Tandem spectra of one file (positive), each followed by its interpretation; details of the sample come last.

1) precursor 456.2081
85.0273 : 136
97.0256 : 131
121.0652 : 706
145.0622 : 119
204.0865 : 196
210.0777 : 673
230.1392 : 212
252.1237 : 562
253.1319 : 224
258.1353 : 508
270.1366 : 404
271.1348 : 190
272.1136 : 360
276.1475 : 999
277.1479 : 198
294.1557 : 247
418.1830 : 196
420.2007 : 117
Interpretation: Tentative composition C18H34NO12+. A better scan would help confirm this. Observed at 0.9 min.

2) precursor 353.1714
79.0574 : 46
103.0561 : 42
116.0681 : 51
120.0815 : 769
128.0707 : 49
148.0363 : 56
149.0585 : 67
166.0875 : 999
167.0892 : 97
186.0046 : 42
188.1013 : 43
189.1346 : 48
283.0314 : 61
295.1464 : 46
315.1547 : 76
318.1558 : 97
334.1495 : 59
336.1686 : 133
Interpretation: Tentative composition C17H25N2O6+. Class: Carboxylic acids and derivatives. Observed at 1.0 min.
Peak assignments: m/z 336.1686 C17H24N2O5+•; m/z 315.1547 C14H23N2O6+ (loss of C3H2); m/z 186.0046 C6H4NO6+ (loss of C11H21N); m/z 166.0875 C9H12NO2+ (loss of C8H13NO4); m/z 128.0707 C6H10NO2+; m/z 120.0815 C8H10N+

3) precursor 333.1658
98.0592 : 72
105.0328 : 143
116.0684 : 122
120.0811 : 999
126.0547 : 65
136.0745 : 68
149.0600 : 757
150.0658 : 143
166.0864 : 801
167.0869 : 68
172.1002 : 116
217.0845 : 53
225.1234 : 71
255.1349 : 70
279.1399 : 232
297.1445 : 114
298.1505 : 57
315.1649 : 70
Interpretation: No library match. Formula: undetermined. Losses from the precursor: 2 H2O to 297.1445. Low-mass fragments fit 120.0811 C8H10N+. Observed at 1.1 min.

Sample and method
Species: Homo sapiens
Acquired on: maXis
Study design: Fecal metabolomics of infants sampled at two time points, with some infants classed by rotavirus vaccine response. The design allows comparison of time points and of responders versus non-responders.
This injection: recent antibiotic use: <6 months; material: stool; extract: ethanol extraction; clinical group: rotavirus vaccine non-responder
Dataset: CMI - UVA Fecal Metabolomics 10.11.2018
